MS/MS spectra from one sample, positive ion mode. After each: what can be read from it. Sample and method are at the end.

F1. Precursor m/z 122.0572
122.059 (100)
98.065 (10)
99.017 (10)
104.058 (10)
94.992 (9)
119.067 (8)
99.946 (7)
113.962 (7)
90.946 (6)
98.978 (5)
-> Ion formula probably C5H9NNaO+. Another ion of the same compound would help confirm this. RT 0.6 min.

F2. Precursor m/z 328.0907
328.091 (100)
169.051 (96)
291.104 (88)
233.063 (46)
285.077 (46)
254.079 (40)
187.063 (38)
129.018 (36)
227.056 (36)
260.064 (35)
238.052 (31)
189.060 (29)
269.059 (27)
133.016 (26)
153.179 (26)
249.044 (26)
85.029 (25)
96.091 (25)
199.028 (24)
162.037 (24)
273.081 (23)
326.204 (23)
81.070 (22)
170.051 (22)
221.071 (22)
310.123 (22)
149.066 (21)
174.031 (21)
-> By mass alone: 85.029 C4H5O2+, 81.070 C6H9+. Formula: undetermined. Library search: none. RT 1.1 min.

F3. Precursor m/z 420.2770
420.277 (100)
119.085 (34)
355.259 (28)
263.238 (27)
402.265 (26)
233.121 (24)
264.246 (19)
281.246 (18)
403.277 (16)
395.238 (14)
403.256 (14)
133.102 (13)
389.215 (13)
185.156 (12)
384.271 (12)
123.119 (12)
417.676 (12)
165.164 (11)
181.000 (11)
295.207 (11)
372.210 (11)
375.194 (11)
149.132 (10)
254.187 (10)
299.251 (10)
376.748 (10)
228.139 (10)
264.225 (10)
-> Neutral losses: H2O to 402.265. By mass alone: 165.164 C12H21+, 149.132 C11H17+, 119.085 C9H11+. Formula: undetermined. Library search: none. RT 4.5 min.

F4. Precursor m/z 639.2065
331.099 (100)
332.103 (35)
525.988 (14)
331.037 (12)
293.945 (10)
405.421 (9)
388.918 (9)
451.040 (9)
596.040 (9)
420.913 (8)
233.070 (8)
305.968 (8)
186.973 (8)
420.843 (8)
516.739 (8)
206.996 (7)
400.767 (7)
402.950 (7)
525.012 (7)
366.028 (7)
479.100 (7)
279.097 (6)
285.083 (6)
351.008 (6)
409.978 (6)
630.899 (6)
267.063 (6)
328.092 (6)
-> Ion C24H40NaO18+, likely [2M+Na]+ of C12H20O9; structure open. Another ion of the same compound would help confirm this. RT 1.1 min.
Assigned peaks: 479.100 = C16H24NaO15+ (loss of C8H16O3); 331.099 = C12H20NaO9+; 293.945 = C5H3NaO13+•; 186.973 = C2H3O10+

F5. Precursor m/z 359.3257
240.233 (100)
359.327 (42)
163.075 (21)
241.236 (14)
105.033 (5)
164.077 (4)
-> Ion formula probably C20H43N2O3+. A better scan would help confirm this. RT 4.4 min.

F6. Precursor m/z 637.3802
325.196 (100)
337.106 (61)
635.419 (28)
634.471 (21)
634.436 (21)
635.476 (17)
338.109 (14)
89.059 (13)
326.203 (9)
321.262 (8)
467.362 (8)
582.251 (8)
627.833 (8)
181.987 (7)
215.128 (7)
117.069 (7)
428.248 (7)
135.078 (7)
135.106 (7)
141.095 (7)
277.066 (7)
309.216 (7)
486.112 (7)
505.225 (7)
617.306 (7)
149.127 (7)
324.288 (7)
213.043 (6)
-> By mass alone: 149.127 C6H17N2O2+, 117.069 C9H9+, 89.059 C4H9O2+. Formula: undetermined. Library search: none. RT 7.4 min.

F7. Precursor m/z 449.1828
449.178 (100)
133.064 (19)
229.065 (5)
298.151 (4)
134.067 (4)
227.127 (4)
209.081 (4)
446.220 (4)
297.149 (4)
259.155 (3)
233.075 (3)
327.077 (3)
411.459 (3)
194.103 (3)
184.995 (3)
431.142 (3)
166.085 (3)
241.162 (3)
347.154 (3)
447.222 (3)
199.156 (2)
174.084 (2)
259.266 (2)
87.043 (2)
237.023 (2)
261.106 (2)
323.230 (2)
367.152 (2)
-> By mass alone: 87.043 C4H7O2+. Formula: undetermined. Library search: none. RT 4.4 min.

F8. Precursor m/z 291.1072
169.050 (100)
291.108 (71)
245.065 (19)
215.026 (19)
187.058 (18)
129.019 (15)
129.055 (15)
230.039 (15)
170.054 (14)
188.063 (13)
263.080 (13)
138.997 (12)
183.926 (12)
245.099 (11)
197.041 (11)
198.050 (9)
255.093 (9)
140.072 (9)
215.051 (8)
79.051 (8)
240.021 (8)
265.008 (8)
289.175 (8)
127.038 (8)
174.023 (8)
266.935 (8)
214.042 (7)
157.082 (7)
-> Ion formula probably C12H19O8+. RT 1.0 min.

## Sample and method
Organism: Homo sapiens
Acquired on: maXis
Preparation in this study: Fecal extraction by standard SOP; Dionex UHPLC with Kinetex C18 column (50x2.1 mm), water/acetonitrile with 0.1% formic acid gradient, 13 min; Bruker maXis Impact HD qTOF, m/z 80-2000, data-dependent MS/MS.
Material: feces
Project: Danone fermentation study
Keywords: fecal, fermentation, fermented foods
Repository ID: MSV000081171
